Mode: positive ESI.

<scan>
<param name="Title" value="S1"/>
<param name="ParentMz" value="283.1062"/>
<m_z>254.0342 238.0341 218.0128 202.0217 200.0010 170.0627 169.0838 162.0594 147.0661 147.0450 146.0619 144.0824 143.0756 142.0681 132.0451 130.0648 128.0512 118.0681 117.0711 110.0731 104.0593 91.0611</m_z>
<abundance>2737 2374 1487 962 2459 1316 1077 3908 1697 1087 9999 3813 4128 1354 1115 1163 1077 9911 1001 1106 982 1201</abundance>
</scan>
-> Ion C16H15N2O3+, likely [M+H]+ of C16H14N2O3; structure open. Much of the strong signal is not assigned to this ion. RT 3.1 min.

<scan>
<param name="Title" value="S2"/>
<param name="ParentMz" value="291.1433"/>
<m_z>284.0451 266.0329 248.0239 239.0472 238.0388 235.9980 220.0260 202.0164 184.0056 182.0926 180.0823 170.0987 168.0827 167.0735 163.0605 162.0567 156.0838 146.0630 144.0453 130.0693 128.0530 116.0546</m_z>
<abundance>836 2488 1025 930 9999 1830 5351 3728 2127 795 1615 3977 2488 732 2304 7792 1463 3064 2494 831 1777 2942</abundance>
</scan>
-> Likely calcium adduct ion: CaC8H26N3O4Na+. Estimated probability 0.55. RT 3.1 min.

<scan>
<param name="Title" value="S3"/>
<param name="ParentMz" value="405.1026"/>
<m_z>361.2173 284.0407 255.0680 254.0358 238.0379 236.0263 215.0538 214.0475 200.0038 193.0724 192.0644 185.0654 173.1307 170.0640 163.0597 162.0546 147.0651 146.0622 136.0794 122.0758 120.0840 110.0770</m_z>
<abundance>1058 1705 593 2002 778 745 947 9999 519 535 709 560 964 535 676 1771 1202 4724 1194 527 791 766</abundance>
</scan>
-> Likely (2-oxo-2,3-dihydro-1H-indol-3-yl)acetic acid, O=C(O)CC1C(O)=Nc2ccccc21 (C10H9NO3, [2M+Na]+). This ion alone may not settle the call. Estimated probability 0.71. RT 3.2 min.

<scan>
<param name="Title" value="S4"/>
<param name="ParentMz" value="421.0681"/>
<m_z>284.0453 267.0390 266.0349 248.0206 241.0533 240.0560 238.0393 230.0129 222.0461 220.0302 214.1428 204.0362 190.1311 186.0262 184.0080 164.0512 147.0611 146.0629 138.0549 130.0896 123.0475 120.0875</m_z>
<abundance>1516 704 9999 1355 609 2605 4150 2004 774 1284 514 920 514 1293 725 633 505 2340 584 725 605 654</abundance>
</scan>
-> Formula candidates: C18H17N2O8S+ (90% of fragment height). RT 3.2 min.

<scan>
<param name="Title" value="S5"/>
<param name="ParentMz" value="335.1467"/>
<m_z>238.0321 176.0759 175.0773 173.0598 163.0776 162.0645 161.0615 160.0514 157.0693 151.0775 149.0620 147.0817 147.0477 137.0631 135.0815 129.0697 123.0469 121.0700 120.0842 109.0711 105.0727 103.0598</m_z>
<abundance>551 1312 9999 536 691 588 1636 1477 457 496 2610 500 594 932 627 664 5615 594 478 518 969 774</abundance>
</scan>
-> Ion formula probably C18H23O6+. A better scan would help confirm this. Much of the strong signal is not assigned to this ion. RT 3.3 min.

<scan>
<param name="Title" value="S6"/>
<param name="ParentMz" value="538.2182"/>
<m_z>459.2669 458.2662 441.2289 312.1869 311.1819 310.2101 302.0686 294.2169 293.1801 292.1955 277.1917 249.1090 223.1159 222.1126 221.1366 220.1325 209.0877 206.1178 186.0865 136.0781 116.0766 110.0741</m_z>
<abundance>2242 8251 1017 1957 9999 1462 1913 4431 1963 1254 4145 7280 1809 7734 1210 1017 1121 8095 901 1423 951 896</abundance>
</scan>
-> Neutral losses: SO3 to 458.2662. Ion C25H36N3O8S+, likely [M+H]+ of C25H35N3O8S; structure open. A better scan would help confirm this. Estimated probability 0.78. RT 3.3 min.

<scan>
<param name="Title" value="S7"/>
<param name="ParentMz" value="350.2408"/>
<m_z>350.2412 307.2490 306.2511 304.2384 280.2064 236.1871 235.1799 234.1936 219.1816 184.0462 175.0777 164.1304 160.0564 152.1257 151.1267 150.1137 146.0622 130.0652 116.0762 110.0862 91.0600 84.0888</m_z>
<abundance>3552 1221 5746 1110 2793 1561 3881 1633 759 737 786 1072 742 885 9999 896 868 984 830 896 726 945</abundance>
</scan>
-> Neutral losses: CH2O2 to 304.2384. By mass alone: 130.0652 C9H8N+. RT 3.3 min.

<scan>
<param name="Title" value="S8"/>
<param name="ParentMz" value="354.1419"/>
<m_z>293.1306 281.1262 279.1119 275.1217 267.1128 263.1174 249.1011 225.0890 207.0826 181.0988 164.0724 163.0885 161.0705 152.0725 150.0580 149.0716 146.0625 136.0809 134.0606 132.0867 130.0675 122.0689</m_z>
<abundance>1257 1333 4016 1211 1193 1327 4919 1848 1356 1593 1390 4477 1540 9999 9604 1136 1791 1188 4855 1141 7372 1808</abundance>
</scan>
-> Neutral losses: C2H5NO2 to 279.1119. Ion formula probably C19H20N3O4+. A better scan would help confirm this. Much of the strong signal is not assigned to this ion. RT 3.3 min.

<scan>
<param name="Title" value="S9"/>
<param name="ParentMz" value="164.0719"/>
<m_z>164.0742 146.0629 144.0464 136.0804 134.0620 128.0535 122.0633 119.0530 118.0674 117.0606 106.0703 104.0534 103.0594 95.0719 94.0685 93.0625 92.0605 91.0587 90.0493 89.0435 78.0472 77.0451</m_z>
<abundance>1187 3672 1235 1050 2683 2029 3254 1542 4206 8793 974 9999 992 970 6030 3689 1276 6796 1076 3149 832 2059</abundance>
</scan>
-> Neutral losses: H2O to 146.0629, CH2O to 134.0620, C2H2O to 122.0633, CH2O2 to 118.0674. Ion formula probably C6H14NO2S+. The call may need more than this one scan. Estimated probability 0.60. RT 3.3 min.

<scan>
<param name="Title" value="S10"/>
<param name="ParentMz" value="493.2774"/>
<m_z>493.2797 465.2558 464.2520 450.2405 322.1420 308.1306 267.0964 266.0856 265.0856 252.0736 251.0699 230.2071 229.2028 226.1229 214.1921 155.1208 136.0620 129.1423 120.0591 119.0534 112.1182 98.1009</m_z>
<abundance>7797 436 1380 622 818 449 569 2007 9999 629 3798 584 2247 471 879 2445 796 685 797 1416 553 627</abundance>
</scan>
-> [M+H]+ of C28H36N4O4; a weak lead is O=C1C2c3cc(ccc3OC2c2ccc(O)cc2)C2CC(O)=NCCCN1CCCCNCCCN2 or something close to it. Estimated probability 0.51. RT 3.4 min.
Structure candidates for C28H36N4O4 [M+H]+, most likely first: O=C1C2c3cc(ccc3OC2c2ccc(O)cc2)C2CC(O)=NCCCN1CCCCNCCCN2: 0.35; O=C1CC2NCCCNCCCCN(CCCN1)C(=O)C=Cc1ccc(O)c(c1)Oc1ccc2cc1: 0.12; O=C1CC2NCCCNCCCCN(CCCN1)C(=O)C1c3c(cccc32)OC1c1ccc(O)cc1: 0.11; O=C1CC2NCCCCNCCCN(CCCN1)C(=O)C1c3cc2ccc3OC1c1ccc(O)cc1: 0.06; none of these: 0.36

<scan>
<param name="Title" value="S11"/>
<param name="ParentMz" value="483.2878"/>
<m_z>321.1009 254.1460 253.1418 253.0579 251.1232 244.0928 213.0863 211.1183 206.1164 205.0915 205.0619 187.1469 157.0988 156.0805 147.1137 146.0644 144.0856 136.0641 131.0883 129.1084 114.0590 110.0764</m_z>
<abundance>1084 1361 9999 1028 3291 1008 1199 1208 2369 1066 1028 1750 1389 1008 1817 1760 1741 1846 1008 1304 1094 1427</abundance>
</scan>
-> Ion formula probably C24H44NaO8+. A better scan would help confirm this. RT 3.4 min.

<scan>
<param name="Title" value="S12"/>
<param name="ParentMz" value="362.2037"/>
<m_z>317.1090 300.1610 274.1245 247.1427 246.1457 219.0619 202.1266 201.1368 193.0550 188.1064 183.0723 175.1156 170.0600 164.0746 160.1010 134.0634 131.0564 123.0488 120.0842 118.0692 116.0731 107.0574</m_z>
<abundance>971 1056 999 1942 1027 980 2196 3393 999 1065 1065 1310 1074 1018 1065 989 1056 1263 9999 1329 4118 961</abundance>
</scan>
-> Ion formula probably C19H28N3O4+. A better scan would help confirm this. Much of the strong signal is not assigned to this ion. RT 3.4 min.

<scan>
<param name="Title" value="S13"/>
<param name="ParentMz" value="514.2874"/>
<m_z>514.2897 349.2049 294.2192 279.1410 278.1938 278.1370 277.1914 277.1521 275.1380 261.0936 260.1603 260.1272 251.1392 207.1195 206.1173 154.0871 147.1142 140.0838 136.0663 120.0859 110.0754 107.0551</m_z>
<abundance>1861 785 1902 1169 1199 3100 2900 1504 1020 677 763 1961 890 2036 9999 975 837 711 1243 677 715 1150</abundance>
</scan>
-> By mass alone: 154.0871 C8H12NO2+. RT 3.4 min.

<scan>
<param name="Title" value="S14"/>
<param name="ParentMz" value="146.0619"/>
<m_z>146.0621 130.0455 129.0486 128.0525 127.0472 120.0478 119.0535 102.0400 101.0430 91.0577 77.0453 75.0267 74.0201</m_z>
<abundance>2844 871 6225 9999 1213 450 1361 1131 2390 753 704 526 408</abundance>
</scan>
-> Neutral losses: H2O to 128.0525. Ion formula probably C6H12NOS+. The call may need more than this one scan. Estimated probability 0.72. RT 3.4 min.

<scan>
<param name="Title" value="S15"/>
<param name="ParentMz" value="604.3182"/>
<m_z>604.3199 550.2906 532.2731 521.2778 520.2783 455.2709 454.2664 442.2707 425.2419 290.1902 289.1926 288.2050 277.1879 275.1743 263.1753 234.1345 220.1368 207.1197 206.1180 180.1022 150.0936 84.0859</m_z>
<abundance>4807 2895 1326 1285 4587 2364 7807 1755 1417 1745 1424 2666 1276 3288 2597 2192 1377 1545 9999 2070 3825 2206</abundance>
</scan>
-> Neutral losses: 3 H2O to 550.2906, C6H10O5 to 442.2707. RT 3.4 min.

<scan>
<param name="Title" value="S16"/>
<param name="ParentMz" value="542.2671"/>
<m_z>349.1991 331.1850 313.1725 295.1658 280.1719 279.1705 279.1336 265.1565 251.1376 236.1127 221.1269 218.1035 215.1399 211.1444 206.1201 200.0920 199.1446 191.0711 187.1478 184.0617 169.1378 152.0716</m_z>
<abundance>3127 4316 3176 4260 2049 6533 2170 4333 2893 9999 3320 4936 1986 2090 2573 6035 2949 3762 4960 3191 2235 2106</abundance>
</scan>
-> Ion C25H40N3O10+, likely [M+H]+ of C25H39N3O10; structure open. Estimated probability 0.87. RT 3.4 min.
Structure candidates for C25H39N3O10 [M+H]+, most likely first: CC(C)CC(NC(=O)C(NCC(=O)C(O)C(O)C(O)CO)C(C)O)C(=O)NC(Cc1ccccc1)C(=O)O (in silico): 0.15; CCC(C)C(NC(=O)C(NCC(=O)C(O)C(O)C(O)CO)C(C)O)C(=O)NC(Cc1ccccc1)C(=O)O (in silico): 0.03; none of these: 0.82

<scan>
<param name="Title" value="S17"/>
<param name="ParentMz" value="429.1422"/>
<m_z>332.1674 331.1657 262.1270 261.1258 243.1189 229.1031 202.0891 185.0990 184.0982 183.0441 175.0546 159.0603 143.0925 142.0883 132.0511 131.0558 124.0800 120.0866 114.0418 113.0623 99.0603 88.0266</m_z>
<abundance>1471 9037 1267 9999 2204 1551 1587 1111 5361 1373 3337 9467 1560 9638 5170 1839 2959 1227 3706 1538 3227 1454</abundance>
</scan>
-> Ion C15H30N2O8PS+, likely [M+H]+ of C15H29N2O8PS; structure open. RT 3.5 min.

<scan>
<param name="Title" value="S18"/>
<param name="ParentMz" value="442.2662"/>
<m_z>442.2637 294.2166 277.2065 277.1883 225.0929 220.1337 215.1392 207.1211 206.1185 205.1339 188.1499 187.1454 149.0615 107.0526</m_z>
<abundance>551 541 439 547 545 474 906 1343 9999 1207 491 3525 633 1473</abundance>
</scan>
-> Ion C25H36N3O4+, likely [M+H]+ of C25H35N3O4; structure open. Class: Phenols. Estimated probability 0.82. RT 3.5 min.
Structure candidates for C25H35N3O4 [M+H]+, most likely first: O=C(CCc1ccc(O)cc1)NCCCCNCCCNC(=O)CCc1ccc(O)cc1 (in silico): 0.09; NCCCCN(CCCNC(=O)CCc1ccc(O)cc1)C(=O)CCc1ccc(O)cc1 (in silico): 0.08; none of these: 0.83

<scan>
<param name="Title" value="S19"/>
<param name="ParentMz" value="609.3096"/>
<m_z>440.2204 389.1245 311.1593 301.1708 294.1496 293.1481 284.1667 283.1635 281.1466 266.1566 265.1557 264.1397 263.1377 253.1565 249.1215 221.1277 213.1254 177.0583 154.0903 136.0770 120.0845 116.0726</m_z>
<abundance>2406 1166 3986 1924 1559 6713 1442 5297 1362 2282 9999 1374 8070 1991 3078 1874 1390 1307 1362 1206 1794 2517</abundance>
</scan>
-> Ion formula probably C29H45N4O10+. Estimated probability 0.52. RT 3.5 min.

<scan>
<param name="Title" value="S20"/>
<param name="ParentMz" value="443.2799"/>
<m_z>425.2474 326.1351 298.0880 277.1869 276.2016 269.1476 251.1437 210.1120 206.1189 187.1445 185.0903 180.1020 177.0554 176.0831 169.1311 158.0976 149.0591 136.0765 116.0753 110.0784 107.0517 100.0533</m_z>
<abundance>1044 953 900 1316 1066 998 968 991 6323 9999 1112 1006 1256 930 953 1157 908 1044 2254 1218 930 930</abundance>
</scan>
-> By mass alone: 158.0976 C11H12N+, 136.0765 C8H10NO+. RT 3.5 min.

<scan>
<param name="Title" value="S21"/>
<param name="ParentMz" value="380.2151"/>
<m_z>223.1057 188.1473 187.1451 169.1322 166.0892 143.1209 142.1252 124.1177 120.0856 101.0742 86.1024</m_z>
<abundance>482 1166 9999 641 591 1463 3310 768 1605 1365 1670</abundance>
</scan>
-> Ion C19H30N3O5+, likely [M+H]+ of C19H29N3O5; structure open. RT 3.5 min.

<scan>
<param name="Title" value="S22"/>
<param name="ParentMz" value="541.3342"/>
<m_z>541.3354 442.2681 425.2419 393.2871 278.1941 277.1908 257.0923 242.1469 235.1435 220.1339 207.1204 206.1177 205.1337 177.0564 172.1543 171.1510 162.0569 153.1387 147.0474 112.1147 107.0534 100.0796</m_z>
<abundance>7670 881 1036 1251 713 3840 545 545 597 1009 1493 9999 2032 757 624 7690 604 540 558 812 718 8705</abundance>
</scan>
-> Ion C30H45N4O5+, likely [M+H]+ of C30H44N4O5; structure open. Class: Phenols. Estimated probability 0.80. RT 3.5 min.
Structure candidates for C30H44N4O5 [M+H]+, most likely first: CC(=O)NCCCNCCCCN(CCCNC(=O)CCc1ccc(O)cc1)C(=O)CCc1ccc(O)cc1 (in silico): 0.20; none of these: 0.80

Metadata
Source: Mus musculus
Instrument: maXis 4G
Sample metadata: time: time point 1; material: feces; extract: methanol-water (7:3); treatment: glycocholic acid gavage
Dataset: Bile acids gavage experiment
Keywords: bile acids, mice
MassIVE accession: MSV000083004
